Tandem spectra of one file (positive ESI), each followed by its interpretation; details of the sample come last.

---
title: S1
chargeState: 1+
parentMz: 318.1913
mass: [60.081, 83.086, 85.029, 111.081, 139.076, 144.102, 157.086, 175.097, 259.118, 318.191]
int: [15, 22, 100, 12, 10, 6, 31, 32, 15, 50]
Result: A weak lead: CAR 8:1;O2, C15H27NO6, [M+H]+. RT 5.5 min. Collision energy 35.
Peaks:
- m/z 60.081 C3H10N+
- m/z 83.086 C6H11+
- m/z 85.029 C4H5O2+
- m/z 111.081 C7H11O+
- m/z 139.076 C8H11O2+
- m/z 144.102 C7H14NO2+
- m/z 157.086 C8H13O3+
- m/z 175.097 C8H15O4+
- m/z 259.118 C12H19O6+ loss of C3H9N
- m/z 318.191 C15H28NO6+ (precursor)

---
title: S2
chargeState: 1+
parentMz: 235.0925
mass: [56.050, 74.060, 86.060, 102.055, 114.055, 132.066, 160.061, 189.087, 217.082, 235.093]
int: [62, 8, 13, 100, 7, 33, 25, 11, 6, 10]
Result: [M+H]+ of C8H14N2O6, probably Ethylenediaminetriacetic acid, O=C(O)CNCCN(CC(=O)O)CC(=O)O. Likely class: Carboxylic acids and derivatives. RT 5.8 min. Collision energy 35.
Candidates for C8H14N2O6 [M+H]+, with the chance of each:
- 0.71 Ethylenediaminetriacetic acid, O=C(O)CNCCN(CC(=O)O)CC(=O)O
- 0.29 something else
Peaks:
- m/z 56.050 C3H6N+
- m/z 74.060 C3H8NO+
- m/z 86.060 C4H8NO+
- m/z 102.055 C4H8NO2+ from *CCNCC(=O)O
- m/z 114.055 C5H8NO2+
- m/z 132.066 C5H10NO3+
- m/z 160.061 C6H10NO4+ from *CCN(CC(=O)O)CC(=O)O
- m/z 189.087 C7H13N2O4+ loss of CH2O2
- m/z 217.082 C8H13N2O5+ loss of H2O
- m/z 235.093 C8H15N2O6+ (precursor)

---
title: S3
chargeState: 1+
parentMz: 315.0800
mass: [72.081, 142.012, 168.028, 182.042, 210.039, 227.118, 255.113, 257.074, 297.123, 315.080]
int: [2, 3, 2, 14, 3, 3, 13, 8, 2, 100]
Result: [M+Na]+ of C10H16N2O8; best candidate, uncertain: EDTA, O=C(O)CN(CCN(CC(=O)O)CC(=O)O)CC(=O)O. Likely class: Carboxylic acids and derivatives. RT 5.7 min. Collision energy 35.
Candidates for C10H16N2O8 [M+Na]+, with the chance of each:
- 0.58 EDTA, O=C(O)CN(CCN(CC(=O)O)CC(=O)O)CC(=O)O
- 0.04 C=COON(CCN(CC(=O)O)CC(=O)O)OOC=C
- 0.38 something else
Peaks:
- m/z 72.081 C4H10N+
- m/z 182.042 C6H9NNaO4+
- m/z 257.074 C8H14N2NaO6+ loss of C2H2O2
- m/z 315.080 C10H16N2NaO8+ (precursor)

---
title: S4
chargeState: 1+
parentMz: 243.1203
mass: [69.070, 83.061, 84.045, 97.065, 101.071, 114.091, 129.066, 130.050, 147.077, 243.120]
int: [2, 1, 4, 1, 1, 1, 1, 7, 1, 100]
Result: The ion is C10H20NaO5+. Another ion of the same compound would help confirm this. RT 5.6 min. Collision energy 35.

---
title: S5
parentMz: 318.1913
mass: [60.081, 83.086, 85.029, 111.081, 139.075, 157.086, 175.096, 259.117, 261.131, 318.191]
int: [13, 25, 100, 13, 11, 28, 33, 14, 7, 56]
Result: A weak lead: CAR 8:1;O2, C15H27NO6, [M+H]+. RT 5.4 min. Collision energy 35.
Peaks:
- m/z 60.081 C3H10N+
- m/z 83.086 C6H11+
- m/z 85.029 C4H5O2+
- m/z 111.081 C7H11O+
- m/z 139.075 C8H11O2+
- m/z 157.086 C8H13O3+
- m/z 175.096 C8H15O4+
- m/z 259.117 C12H19O6+ loss of C3H9N
- m/z 318.191 C15H28NO6+ (precursor)

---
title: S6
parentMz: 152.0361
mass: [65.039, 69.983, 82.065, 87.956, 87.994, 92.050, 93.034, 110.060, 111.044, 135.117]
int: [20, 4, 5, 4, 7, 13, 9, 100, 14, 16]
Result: By mass alone: 93.034 C6H5O+, 92.050 C6H6N+, 65.039 C5H5+. The spectrum may be mixed. RT 5.5 min. Collision energy 35.

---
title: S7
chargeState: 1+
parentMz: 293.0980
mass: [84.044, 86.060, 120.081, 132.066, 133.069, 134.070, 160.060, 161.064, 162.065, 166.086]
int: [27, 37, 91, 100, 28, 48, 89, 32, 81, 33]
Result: Likely EDTA, O=C(O)CN(CCN(CC(=O)O)CC(=O)O)CC(=O)O or a close isomer (C10H16N2O8, [M+H]+). RT 5.5 min. Collision energy 35.
Candidates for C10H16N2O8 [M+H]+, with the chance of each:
- 0.50 EDTA, O=C(O)CN(CCN(CC(=O)O)CC(=O)O)CC(=O)O
- 0.08 O=CC(O)N(CCN(CC(=O)O)CC(=O)O)CC(=O)O
- 0.05 CC(=O)ON(CCN(CC(=O)O)CC(=O)O)CC(=O)O
- 0.04 O=COCN(CCN(COC=O)CC(=O)O)CC(=O)O
- 0.03 C=C(OO)N(CCN(CC(=O)O)CC(=O)O)C(=C)OO
- 0.30 something else
Peaks:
- m/z 84.044 C4H6NO+
- m/z 86.060 C4H8NO+
- m/z 120.081 C8H10N+
- m/z 132.066 C5H10NO3+
- m/z 160.060 C6H10NO4+
- m/z 166.086 C9H12NO2+

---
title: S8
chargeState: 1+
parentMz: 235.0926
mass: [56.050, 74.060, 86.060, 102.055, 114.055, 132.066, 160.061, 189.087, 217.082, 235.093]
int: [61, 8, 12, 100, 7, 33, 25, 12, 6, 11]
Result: [M+H]+ of C8H14N2O6, probably Ethylenediaminetriacetic acid, O=C(O)CNCCN(CC(=O)O)CC(=O)O. Likely class: Carboxylic acids and derivatives. RT 5.6 min. Collision energy 35.
Candidates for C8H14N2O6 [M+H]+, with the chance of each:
- 0.71 Ethylenediaminetriacetic acid, O=C(O)CNCCN(CC(=O)O)CC(=O)O
- 0.29 something else
Peaks:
- m/z 56.050 C3H6N+
- m/z 74.060 C3H8NO+
- m/z 86.060 C4H8NO+
- m/z 102.055 C4H8NO2+ from *CCNCC(=O)O
- m/z 114.055 C5H8NO2+
- m/z 132.066 C5H10NO3+
- m/z 160.061 C6H10NO4+ from *CCN(CC(=O)O)CC(=O)O
- m/z 189.087 C7H13N2O4+ loss of CH2O2
- m/z 217.082 C8H13N2O5+ loss of H2O
- m/z 235.093 C8H15N2O6+ (precursor)

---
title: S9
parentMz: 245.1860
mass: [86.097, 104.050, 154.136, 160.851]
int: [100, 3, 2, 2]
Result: C12H25N2O3+; most likely C12H24N2O3 as [M+H]+. No structure assigned. Likely class: Carboxylic acids and derivatives. RT 5.7 min. Collision energy 35.
Candidates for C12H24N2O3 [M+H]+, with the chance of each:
- 0.30 Leucylleucine, CC(C)CC(N)C(=O)NC(CC(C)C)C(=O)O
- 0.04 H-Leu-Ile-OH, CCC(C)C(NC(=O)C(N)CC(C)C)C(=O)O
- 0.04 H-Ile-Leu-OH, CCC(C)C(N)C(=O)NC(CC(C)C)C(=O)O
- 0.03 CCN(CC)CCC(=O)NC(C(=O)O)C(C)C (in silico)
- 0.59 something else
Peaks:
- m/z 86.097 C5H12N+

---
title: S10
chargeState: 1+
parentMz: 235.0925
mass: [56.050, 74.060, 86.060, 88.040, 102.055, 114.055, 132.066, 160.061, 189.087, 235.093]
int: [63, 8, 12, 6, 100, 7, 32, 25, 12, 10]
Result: [M+H]+ of C8H14N2O6, probably Ethylenediaminetriacetic acid, O=C(O)CNCCN(CC(=O)O)CC(=O)O. Likely class: Carboxylic acids and derivatives. RT 5.7 min. Collision energy 35.
Candidates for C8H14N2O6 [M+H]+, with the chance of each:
- 0.71 Ethylenediaminetriacetic acid, O=C(O)CNCCN(CC(=O)O)CC(=O)O
- 0.29 something else
Peaks:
- m/z 56.050 C3H6N+
- m/z 74.060 C3H8NO+
- m/z 86.060 C4H8NO+
- m/z 88.040 C3H6NO2+
- m/z 102.055 C4H8NO2+ from *CCNCC(=O)O
- m/z 114.055 C5H8NO2+
- m/z 132.066 C5H10NO3+
- m/z 160.061 C6H10NO4+ from *CCN(CC(=O)O)CC(=O)O
- m/z 189.087 C7H13N2O4+ loss of CH2O2
- m/z 235.093 C8H15N2O6+ (precursor)

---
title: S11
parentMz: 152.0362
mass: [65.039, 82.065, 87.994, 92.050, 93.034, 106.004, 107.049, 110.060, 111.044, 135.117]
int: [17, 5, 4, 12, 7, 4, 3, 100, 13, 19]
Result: By mass alone: 93.034 C6H5O+, 92.050 C6H6N+, 65.039 C5H5+. The spectrum may be mixed. RT 5.6 min. Collision energy 35.

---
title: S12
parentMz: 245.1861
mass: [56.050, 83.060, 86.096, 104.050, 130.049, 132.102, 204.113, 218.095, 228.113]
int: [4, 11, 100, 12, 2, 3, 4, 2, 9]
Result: Likely H-Ile-Leu-OH, CCC(C)C(N)C(=O)NC(CC(C)C)C(=O)O or a close isomer (C12H24N2O3, [M+H]+). Likely class: Carboxylic acids and derivatives. RT 5.6 min. Collision energy 35.
Candidates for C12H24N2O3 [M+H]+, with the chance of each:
- 0.30 Leucylleucine, CC(C)CC(N)C(=O)NC(CC(C)C)C(=O)O
- 0.08 H-Leu-Ile-OH, CCC(C)C(NC(=O)C(N)CC(C)C)C(=O)O
- 0.06 H-Ile-Leu-OH, CCC(C)C(N)C(=O)NC(CC(C)C)C(=O)O
- 0.04 Isoleucylisoleucine, CCC(C)C(N)C(=O)NC(C(=O)O)C(C)CC
- 0.52 something else
Peaks:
- m/z 56.050 C3H6N+
- m/z 83.060 C4H7N2+
- m/z 86.096 C5H12N+
- m/z 104.050 C7H6N+

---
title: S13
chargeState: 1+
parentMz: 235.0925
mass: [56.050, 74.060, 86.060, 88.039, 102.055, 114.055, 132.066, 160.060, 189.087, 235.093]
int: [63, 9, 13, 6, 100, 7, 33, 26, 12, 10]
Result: [M+H]+ of C8H14N2O6, probably Ethylenediaminetriacetic acid, O=C(O)CNCCN(CC(=O)O)CC(=O)O. Likely class: Carboxylic acids and derivatives. RT 5.5 min. Collision energy 35.
Candidates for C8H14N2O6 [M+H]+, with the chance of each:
- 0.71 Ethylenediaminetriacetic acid, O=C(O)CNCCN(CC(=O)O)CC(=O)O
- 0.29 something else
Peaks:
- m/z 56.050 C3H6N+
- m/z 74.060 C3H8NO+
- m/z 86.060 C4H8NO+
- m/z 88.039 C3H6NO2+
- m/z 102.055 C4H8NO2+ from *CCNCC(=O)O
- m/z 114.055 C5H8NO2+
- m/z 132.066 C5H10NO3+
- m/z 160.060 C6H10NO4+ from *CCN(CC(=O)O)CC(=O)O
- m/z 189.087 C7H13N2O4+ loss of CH2O2
- m/z 235.093 C8H15N2O6+ (precursor)

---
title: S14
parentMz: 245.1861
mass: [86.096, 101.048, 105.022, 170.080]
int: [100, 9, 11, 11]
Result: C12H25N2O3+; most likely C12H24N2O3 as [M+H]+. No structure assigned. Likely class: Carboxylic acids and derivatives. RT 5.8 min. Collision energy 35.
Candidates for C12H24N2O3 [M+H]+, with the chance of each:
- 0.30 Leucylleucine, CC(C)CC(N)C(=O)NC(CC(C)C)C(=O)O
- 0.04 H-Leu-Ile-OH, CCC(C)C(NC(=O)C(N)CC(C)C)C(=O)O
- 0.04 H-Ile-Leu-OH, CCC(C)C(N)C(=O)NC(CC(C)C)C(=O)O
- 0.03 CCN(CC)CCC(=O)NC(C(=O)O)C(C)C (in silico)
- 0.59 something else
Peaks:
- m/z 86.096 C5H12N+

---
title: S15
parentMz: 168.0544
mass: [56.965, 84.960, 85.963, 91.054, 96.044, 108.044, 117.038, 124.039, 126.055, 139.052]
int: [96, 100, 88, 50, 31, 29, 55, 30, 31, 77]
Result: By mass alone: 126.055 C6H8NO2+, 124.039 C6H6NO2+, 108.044 C6H6NO+, 96.044 C5H6NO+, 91.054 C7H7+. Possible markers: 91.054 (benzyl or tropylium). RT 5.5 min. Collision energy 35.

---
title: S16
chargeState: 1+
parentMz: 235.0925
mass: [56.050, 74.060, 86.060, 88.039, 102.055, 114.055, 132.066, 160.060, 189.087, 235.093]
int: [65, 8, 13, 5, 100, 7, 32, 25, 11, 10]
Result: [M+H]+ of C8H14N2O6, probably Ethylenediaminetriacetic acid, O=C(O)CNCCN(CC(=O)O)CC(=O)O. Likely class: Carboxylic acids and derivatives. RT 5.4 min. Collision energy 35.
Candidates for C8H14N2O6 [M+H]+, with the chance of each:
- 0.71 Ethylenediaminetriacetic acid, O=C(O)CNCCN(CC(=O)O)CC(=O)O
- 0.29 something else
Peaks:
- m/z 56.050 C3H6N+
- m/z 74.060 C3H8NO+
- m/z 86.060 C4H8NO+
- m/z 88.039 C3H6NO2+
- m/z 102.055 C4H8NO2+ from *CCNCC(=O)O
- m/z 114.055 C5H8NO2+
- m/z 132.066 C5H10NO3+
- m/z 160.060 C6H10NO4+ from *CCN(CC(=O)O)CC(=O)O
- m/z 189.087 C7H13N2O4+ loss of CH2O2
- m/z 235.093 C8H15N2O6+ (precursor)

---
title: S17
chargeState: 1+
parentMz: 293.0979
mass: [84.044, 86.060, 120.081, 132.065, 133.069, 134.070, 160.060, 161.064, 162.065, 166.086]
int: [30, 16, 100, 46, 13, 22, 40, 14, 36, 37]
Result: Likely EDTA, O=C(O)CN(CCN(CC(=O)O)CC(=O)O)CC(=O)O or a close isomer (C10H16N2O8, [M+H]+). Likely class: Carboxylic acids and derivatives. RT 5.4 min. Collision energy 35.
Candidates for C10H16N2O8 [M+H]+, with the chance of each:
- 0.50 EDTA, O=C(O)CN(CCN(CC(=O)O)CC(=O)O)CC(=O)O
- 0.08 O=CC(O)N(CCN(CC(=O)O)CC(=O)O)CC(=O)O
- 0.05 CC(=O)ON(CCN(CC(=O)O)CC(=O)O)CC(=O)O
- 0.04 O=COCN(CCN(COC=O)CC(=O)O)CC(=O)O
- 0.03 C=C(OO)N(CCN(CC(=O)O)CC(=O)O)C(=C)OO
- 0.30 something else
Peaks:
- m/z 84.044 C4H6NO+
- m/z 86.060 C4H8NO+
- m/z 120.081 C8H10N+
- m/z 132.065 C5H10NO3+
- m/z 160.060 C6H10NO4+
- m/z 166.086 C9H12NO2+

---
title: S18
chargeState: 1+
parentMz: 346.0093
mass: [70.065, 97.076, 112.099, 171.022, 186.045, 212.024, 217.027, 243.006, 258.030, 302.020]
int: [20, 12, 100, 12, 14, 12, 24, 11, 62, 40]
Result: Mass differences fit CO2 to 302.020. By mass alone: 97.076 C5H9N2+, 70.065 C4H8N+. Possible markers: 70.065 (proline immonium). RT 5.8 min. Collision energy 35.

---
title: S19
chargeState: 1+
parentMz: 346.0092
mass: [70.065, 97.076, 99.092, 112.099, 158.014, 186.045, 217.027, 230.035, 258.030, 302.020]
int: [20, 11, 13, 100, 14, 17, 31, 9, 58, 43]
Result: Mass differences fit CO2 to 302.020. By mass alone: 99.092 C5H11N2+, 97.076 C5H9N2+, 70.065 C4H8N+. Possible markers: 70.065 (proline immonium). RT 5.6 min. Collision energy 35.

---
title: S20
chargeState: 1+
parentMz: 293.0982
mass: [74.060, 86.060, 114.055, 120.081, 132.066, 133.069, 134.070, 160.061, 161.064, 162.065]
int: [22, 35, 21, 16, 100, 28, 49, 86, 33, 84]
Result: [M+H]+ of C10H16N2O8, probably EDTA, O=C(O)CN(CCN(CC(=O)O)CC(=O)O)CC(=O)O. Likely class: Carboxylic acids and derivatives. RT 5.5 min. Collision energy 35.
Candidates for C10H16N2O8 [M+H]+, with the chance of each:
- 0.77 EDTA, O=C(O)CN(CCN(CC(=O)O)CC(=O)O)CC(=O)O
- 0.03 CC(N(CC(=O)O)CC(=O)O)N(CC(=O)O)CC(=O)O
- 0.20 something else
Peaks:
- m/z 74.060 C3H8NO+
- m/z 86.060 C4H8NO+
- m/z 114.055 C5H8NO2+
- m/z 120.081 C8H10N+
- m/z 132.066 C5H10NO3+
- m/z 160.061 C6H10NO4+ from *CCN(CC(=O)O)CC(=O)O

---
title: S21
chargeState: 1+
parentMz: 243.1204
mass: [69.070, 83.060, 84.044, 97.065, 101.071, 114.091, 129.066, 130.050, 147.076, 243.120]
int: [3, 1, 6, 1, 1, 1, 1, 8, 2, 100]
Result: The ion is C10H20NaO5+. Another ion of the same compound would help confirm this. RT 5.7 min. Collision energy 35.

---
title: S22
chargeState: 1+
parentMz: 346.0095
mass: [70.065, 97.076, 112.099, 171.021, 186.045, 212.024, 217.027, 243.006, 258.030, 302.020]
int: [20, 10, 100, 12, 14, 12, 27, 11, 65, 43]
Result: Mass differences fit CO2 to 302.020. By mass alone: 97.076 C5H9N2+, 70.065 C4H8N+. Possible markers: 70.065 (proline immonium). RT 5.7 min. Collision energy 35.

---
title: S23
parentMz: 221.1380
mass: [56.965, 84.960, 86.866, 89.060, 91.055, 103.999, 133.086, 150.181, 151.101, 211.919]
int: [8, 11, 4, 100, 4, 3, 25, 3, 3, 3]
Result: [M+H]+ of C10H20O5; best candidate, uncertain: 15-Crown-5, C1COCCOCCOCCOCCO1. RT 5.5 min. Collision energy 35.
Candidates, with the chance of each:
- 0.51 15-Crown-5, C1COCCOCCOCCOCCO1 as [M+H]+
- 0.16 pentaethylene glycol, OCCOCCOCCOCCOCCO as [M+H-H2O]+
- 0.06 1,2,5,8,11-pentaoxacyclopentadecane, C1CCOOCCOCCOCCOC1 as [M+H]+
- 0.27 something else
Peaks:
- m/z 89.060 C4H9O2+
- m/z 133.086 C6H13O3+ loss of C4H8O2

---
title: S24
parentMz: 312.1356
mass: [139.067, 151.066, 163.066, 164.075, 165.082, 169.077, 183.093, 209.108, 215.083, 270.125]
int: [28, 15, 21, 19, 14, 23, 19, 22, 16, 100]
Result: [M+H]+ of C14H18FN3O4, probably CC(=O)NCC1CN(c2ccc(NCCO)c(F)c2)C(=O)O1. RT 5.7 min. Collision energy 35.
Candidates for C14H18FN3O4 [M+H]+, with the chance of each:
- 0.75 CC(=O)NCC1CN(c2ccc(NCCO)c(F)c2)C(=O)O1
- 0.25 something else
Peaks:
- m/z 139.067 C7H8FN2+
- m/z 151.066 C8H8FN2+
- m/z 163.066 C9H8FN2+
- m/z 164.075 C9H9FN2+•
- m/z 165.082 C9H10FN2+
- m/z 169.077 C8H10FN2O+
- m/z 183.093 C9H12FN2O+
- m/z 209.108 C11H14FN2O+
- m/z 215.083 C9H12FN2O3+ loss of C5H7NO
- m/z 270.125 C12H17FN3O3+ loss of C2H2O

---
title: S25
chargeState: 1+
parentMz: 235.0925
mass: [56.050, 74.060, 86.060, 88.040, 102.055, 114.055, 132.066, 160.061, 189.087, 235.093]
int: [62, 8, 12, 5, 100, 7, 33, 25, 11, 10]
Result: [M+H]+ of C8H14N2O6, probably Ethylenediaminetriacetic acid, O=C(O)CNCCN(CC(=O)O)CC(=O)O. RT 5.6 min. Collision energy 35.
Candidates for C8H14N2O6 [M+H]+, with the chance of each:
- 0.71 Ethylenediaminetriacetic acid, O=C(O)CNCCN(CC(=O)O)CC(=O)O
- 0.29 something else
Peaks:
- m/z 56.050 C3H6N+
- m/z 74.060 C3H8NO+
- m/z 86.060 C4H8NO+
- m/z 88.040 C3H6NO2+
- m/z 102.055 C4H8NO2+ from *CCNCC(=O)O
- m/z 114.055 C5H8NO2+
- m/z 132.066 C5H10NO3+
- m/z 160.061 C6H10NO4+ from *CCN(CC(=O)O)CC(=O)O
- m/z 189.087 C7H13N2O4+ loss of CH2O2
- m/z 235.093 C8H15N2O6+ (precursor)

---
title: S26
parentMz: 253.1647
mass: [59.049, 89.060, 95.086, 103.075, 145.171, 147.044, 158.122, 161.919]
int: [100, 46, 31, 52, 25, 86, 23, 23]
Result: [M+H]+ of C11H24O6; a weak lead is 2,5,8,11,14-Pentaoxahexadecan-16-ol, COCCOCCOCCOCCOCCO or something close to it. Likely class: Organooxygen compounds. RT 5.8 min. Collision energy 35.
Candidates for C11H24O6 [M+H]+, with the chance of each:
- 0.49 2,5,8,11,14-Pentaoxahexadecan-16-ol, COCCOCCOCCOCCOCCO
- 0.51 something else
Peaks:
- m/z 59.049 C3H7O+
- m/z 89.060 C4H9O2+
- m/z 95.086 C7H11+
- m/z 103.075 C5H11O2+

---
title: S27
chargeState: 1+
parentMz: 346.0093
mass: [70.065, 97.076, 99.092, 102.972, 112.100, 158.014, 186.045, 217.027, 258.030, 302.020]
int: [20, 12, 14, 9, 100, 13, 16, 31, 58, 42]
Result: Mass differences fit CO2 to 302.020. By mass alone: 99.092 C5H11N2+, 97.076 C5H9N2+, 70.065 C4H8N+. Possible markers: 70.065 (proline immonium). RT 5.6 min. Collision energy 35.

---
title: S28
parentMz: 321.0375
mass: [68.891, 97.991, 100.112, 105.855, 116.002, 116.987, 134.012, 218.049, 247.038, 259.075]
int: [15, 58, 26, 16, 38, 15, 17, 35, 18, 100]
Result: Mass differences fit C2H2O3 to 247.038. By mass alone: 100.112 C6H14N+. RT 5.6 min. Collision energy 35.

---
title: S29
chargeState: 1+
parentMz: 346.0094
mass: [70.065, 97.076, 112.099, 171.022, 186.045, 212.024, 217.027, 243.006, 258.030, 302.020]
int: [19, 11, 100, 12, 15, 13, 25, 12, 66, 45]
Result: Mass differences fit CO2 to 302.020. By mass alone: 97.076 C5H9N2+, 70.065 C4H8N+. Possible markers: 70.065 (proline immonium). RT 5.7 min. Collision energy 35.

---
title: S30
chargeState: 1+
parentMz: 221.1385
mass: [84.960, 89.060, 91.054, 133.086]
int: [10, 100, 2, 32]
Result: [M+H]+ of C10H20O5; best candidate, uncertain: 15-Crown-5, C1COCCOCCOCCOCCO1. RT 5.6 min. Collision energy 35.
Candidates, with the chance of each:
- 0.51 15-Crown-5, C1COCCOCCOCCOCCO1 as [M+H]+
- 0.16 pentaethylene glycol, OCCOCCOCCOCCOCCO as [M+H-H2O]+
- 0.06 1,2,5,8,11-pentaoxacyclopentadecane, C1CCOOCCOCCOCCOC1 as [M+H]+
- 0.27 something else
Peaks:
- m/z 89.060 C4H9O2+
- m/z 133.086 C6H13O3+ loss of C4H8O2

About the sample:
Mass spectrometer: Thermo Orbitrap ID-X tribrid
Run type: pooled QC
Run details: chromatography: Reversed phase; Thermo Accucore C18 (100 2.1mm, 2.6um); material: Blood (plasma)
Project: Metabolomics of COVID patients
Accession: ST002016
